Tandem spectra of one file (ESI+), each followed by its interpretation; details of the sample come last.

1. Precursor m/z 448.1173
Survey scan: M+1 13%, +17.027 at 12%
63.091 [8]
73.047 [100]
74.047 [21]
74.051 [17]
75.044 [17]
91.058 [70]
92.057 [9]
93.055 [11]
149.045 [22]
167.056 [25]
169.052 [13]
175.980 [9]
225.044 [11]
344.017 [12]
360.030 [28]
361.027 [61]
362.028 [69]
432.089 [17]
Likely metal adduct ion. Elutes at 172 s. CE 35.

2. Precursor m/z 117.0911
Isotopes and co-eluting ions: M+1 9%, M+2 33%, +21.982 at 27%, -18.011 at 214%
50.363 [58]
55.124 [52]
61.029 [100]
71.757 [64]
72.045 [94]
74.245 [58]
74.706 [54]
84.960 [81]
Ion C6H13O2+, likely [M+H]+ of C6H12O2; structure open. Some main peaks are unassigned, so the spectrum may be mixed. Elutes at 173 s. CE 35.

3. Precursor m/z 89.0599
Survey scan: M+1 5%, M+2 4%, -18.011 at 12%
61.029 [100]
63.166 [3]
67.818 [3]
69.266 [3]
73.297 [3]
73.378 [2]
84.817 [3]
The ion is C4H9O2+. This scan alone may not settle the call. Elutes at 174 s. CE 35.
Structure candidates for C4H8O2 [M+H]+, most likely first: Ethyl acetate, CCOC(C)=O (0.27); other (0.73)
Assigned peaks: 61.029: C2H5O2+ (C2H4 lost)

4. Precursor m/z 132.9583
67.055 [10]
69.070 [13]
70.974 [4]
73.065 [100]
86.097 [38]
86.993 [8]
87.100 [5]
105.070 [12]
Unknown. The spectrum may be mixed. Elutes at 174 s. CE 35.

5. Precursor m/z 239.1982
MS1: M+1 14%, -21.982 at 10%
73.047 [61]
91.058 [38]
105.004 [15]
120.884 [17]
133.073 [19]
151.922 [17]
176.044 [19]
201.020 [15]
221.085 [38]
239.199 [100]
Likely siloxane background ion. This scan alone may not settle the call. Elutes at 175 s. CE 35.

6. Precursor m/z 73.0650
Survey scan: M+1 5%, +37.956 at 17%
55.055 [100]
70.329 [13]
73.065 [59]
Ion C4H9O+, likely [M+H]+ of C4H8O; structure open. This scan alone may not settle the call. Elutes at 177 s. CE 35.
Structure candidates for C4H8O [M+H]+, most likely first: 2-methylpropanal, CC(C)C=O (0.24); Butanone, CCC(C)=O (0.13); Butanal, CCCC=O (0.11); Tetrahydrofuran, C1CCOC1 (0.05); other (0.47)
Assigned peaks: 73.065: C4H9O+ (precursor); 55.055: C4H7+ (H2O lost)

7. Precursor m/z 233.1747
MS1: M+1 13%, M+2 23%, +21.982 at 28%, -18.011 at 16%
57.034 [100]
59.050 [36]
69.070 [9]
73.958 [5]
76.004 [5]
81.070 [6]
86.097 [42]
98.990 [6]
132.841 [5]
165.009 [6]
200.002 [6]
Low-mass fragments fit 86.097 C5H12N+, 69.070 C5H9+, 59.050 C3H7O+, 57.034 C3H5O+. Commonly read as 86.097 (leucine or isoleucine immonium), though other structures fit. Elutes at 177 s. CE 35.

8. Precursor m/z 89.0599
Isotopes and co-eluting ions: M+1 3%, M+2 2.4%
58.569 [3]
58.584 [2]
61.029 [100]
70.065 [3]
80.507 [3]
[M+H]+ of C4H8O2; a weak lead is Ethyl acetate, CCOC(C)=O or something close to it. Elutes at 179 s. CE 35.
Structure candidates for C4H8O2 [M+H]+, most likely first: Ethyl acetate, CCOC(C)=O (0.48); other (0.52)
Assigned peaks: 61.029: C2H5O2+ (C2H4 lost)

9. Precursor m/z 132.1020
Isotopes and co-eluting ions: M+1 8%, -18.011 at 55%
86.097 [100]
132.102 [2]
Ion C6H14NO2+, likely [M+H]+ of C6H13NO2; structure open. Likely class: Carboxylic acids and derivatives. Elutes at 179 s. CE 35.
Structure candidates for C6H13NO2 [M+H]+, most likely first: Leucine, CC(C)CC(N)C(=O)O (0.47); Isoleucine, CCC(C)C(N)C(=O)O (0.12); Norleucine, CCCCC(N)C(=O)O (0.03); other (0.38)
Assigned peaks: 132.102: C6H14NO2+ (precursor); 86.097: C5H12N+ (CH2O2 lost)

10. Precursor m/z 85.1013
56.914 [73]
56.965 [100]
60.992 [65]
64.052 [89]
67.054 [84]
Ion formula probably C6H13+. Some main peaks are unassigned, so the spectrum may be mixed. The spectrum may be mixed. Elutes at 179 s. CE 35.

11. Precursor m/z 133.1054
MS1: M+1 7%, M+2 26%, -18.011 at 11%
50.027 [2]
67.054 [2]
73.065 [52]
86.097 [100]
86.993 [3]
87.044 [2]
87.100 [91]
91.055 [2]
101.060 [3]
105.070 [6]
Ion C6H14NO2+, likely [M+H]+ of C6H13NO2; structure open. Likely class: Carboxylic acids and derivatives. The selected precursor is its M+1 isotope peak. Elutes at 182 s. CE 35.

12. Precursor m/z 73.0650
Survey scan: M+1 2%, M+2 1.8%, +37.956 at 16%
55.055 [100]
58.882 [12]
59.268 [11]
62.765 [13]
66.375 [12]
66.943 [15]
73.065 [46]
Ion C4H9O+, likely [M+H]+ of C4H8O; structure open. This scan alone may not settle the call. Elutes at 182 s. CE 35.
Structure candidates for C4H8O [M+H]+, most likely first: Butanone, CCC(C)=O (0.29); 2-methylpropanal, CC(C)C=O (0.08); 3-Buten-1-ol, C=CCCO (0.06); Cyclobutanol, OC1CCC1 (0.05); other (0.52)
Assigned peaks: 73.065: C4H9O+ (precursor); 55.055: C4H7+ (H2O lost)

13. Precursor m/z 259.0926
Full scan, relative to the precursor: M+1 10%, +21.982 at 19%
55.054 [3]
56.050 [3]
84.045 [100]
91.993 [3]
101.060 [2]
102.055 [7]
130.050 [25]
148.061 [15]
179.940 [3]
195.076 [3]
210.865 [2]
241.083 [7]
[M+H-H2O]+ of C10H16N2O7; a weak lead is Glu-glu, NC(CCC(=O)O)C(=O)NC(CCC(=O)O)C(=O)O or something close to it. Likely class: Carboxylic acids and derivatives. Elutes at 183 s. CE 35.
Structure candidates, most likely first: Glu-glu, NC(CCC(=O)O)C(=O)NC(CCC(=O)O)C(=O)O as [M+H-H2O]+ (0.54); PyroGlu-Glu, O=C(O)CCC(NC(=O)C1CCC(=O)N1)C(=O)O as [M+H]+ (0.17); .gamma.-Glutamyl-L-glutamic Acid, NC(CCC(=O)NC(CCC(=O)O)C(=O)O)C(=O)O as [M+H-H2O]+ (0.08); other (0.21)
Assigned peaks: 241.083: C10H13N2O5+ (H2O lost); 148.061: C5H10NO4+; 130.050: C5H8NO3+; 102.055: C4H8NO2+; 84.045: C4H6NO+

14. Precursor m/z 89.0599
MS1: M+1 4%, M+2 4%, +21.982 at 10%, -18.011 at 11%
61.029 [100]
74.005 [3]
Tentatively Ethyl acetate, CCOC(C)=O (C4H8O2, [M+H]+). This scan alone may not settle the call. Elutes at 184 s. CE 35.
Structure candidates for C4H8O2 [M+H]+, most likely first: Ethyl acetate, CCOC(C)=O (0.54); Isopropyl formate, CC(C)OC=O (0.08); other (0.38)
Assigned peaks: 61.029: C2H5O2+ (C2H4 lost)

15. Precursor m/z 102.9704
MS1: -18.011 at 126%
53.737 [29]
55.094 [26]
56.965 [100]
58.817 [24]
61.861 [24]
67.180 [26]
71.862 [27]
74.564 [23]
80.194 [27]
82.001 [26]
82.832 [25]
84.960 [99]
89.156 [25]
Likely inorganic or metal-containing ion. This scan alone may not settle the call. Elutes at 184 s. CE 35.

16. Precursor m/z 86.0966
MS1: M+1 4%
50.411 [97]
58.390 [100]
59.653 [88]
The ion is C5H12N+. May be an in-source fragment. Some main peaks are unassigned, so the spectrum may be mixed. Elutes at 185 s. CE 35.

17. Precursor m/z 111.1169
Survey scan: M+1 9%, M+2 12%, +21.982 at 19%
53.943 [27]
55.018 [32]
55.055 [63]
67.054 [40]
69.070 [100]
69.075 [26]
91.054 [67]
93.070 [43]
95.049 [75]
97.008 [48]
The ion is C8H15+. Elutes at 186 s. CE 35.

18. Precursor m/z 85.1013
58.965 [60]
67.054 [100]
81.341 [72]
Ion formula probably C6H13+. This scan alone may not settle the call. Some main peaks are unassigned, so the spectrum may be mixed. The spectrum may be mixed. Elutes at 187 s. CE 35.

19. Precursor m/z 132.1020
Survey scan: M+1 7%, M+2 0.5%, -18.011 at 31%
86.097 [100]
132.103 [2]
Ion C6H14NO2+, likely [M+H]+ of C6H13NO2; structure open. Elutes at 187 s. CE 35.
Structure candidates for C6H13NO2 [M+H]+, most likely first: Leucine, CC(C)CC(N)C(=O)O (0.47); Isoleucine, CCC(C)C(N)C(=O)O (0.12); Norleucine, CCCCC(N)C(=O)O (0.03); other (0.38)
Assigned peaks: 132.103: C6H14NO2+ (precursor); 86.097: C5H12N+ (CH2O2 lost)

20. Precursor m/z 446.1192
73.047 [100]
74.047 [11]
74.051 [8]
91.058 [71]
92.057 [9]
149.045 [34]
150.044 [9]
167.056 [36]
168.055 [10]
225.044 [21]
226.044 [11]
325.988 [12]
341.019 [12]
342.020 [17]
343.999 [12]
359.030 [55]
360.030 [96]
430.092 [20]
Likely siloxane background ion. Elutes at 188 s. CE 35.

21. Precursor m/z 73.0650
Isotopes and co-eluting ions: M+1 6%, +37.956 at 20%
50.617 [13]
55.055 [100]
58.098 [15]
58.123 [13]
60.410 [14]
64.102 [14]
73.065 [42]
Ion C4H9O+, likely [M+H]+ of C4H8O; structure open. This scan alone may not settle the call. Elutes at 188 s. CE 35.
Structure candidates for C4H8O [M+H]+, most likely first: Butanone, CCC(C)=O (0.28); 2-methylpropanal, CC(C)C=O (0.12); Tetrahydrofuran, C1CCOC1 (0.06); 3-Buten-1-ol, C=CCCO (0.05); Cyclobutanol, OC1CCC1 (0.03); other (0.46)
Assigned peaks: 73.065: C4H9O+ (precursor); 55.055: C4H7+ (H2O lost)

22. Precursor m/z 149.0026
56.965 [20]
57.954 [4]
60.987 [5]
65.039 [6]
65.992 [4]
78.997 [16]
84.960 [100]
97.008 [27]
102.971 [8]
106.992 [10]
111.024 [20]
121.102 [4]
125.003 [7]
Probably not a sample metabolite as such: calcium adduct ion, CaC5H5N2O+. The spectrum may be mixed. Elutes at 188 s. CE 35.

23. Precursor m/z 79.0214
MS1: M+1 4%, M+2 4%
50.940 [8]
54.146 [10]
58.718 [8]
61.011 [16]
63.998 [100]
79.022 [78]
[M+H]+ of C2H6OS; probably Dimethyl sulfoxide, C[S+](C)[O-] or a near isomer. Elutes at 188 s. CE 35.
Structure candidates for C2H6OS [M+H]+, most likely first: Dimethyl sulfoxide, C[S+](C)[O-] (0.40); 2-Mercaptoethanol, OCCS (0.13); other (0.47)
Assigned peaks: 79.022: C2H7OS+ (precursor); 61.011: C2H5S+ (H2O lost)

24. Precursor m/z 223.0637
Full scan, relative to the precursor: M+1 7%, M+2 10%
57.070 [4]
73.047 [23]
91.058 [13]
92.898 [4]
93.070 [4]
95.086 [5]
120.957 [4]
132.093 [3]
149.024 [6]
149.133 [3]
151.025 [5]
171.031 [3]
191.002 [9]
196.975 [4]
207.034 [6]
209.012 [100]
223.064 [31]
Likely metal adduct ion. Elutes at 189 s. CE 35.

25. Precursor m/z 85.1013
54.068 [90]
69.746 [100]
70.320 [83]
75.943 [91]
Ion formula probably C6H13+. This scan alone may not settle the call. Some main peaks are unassigned, so the spectrum may be mixed. The spectrum may be mixed. Elutes at 191 s. CE 35.

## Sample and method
Organism or sample type: Vibrio cholerae
Instrument: Thermo Fusion Orbitrap
Method: rp pos
Strain: N16961 background
Material: bacterial cells
Sample: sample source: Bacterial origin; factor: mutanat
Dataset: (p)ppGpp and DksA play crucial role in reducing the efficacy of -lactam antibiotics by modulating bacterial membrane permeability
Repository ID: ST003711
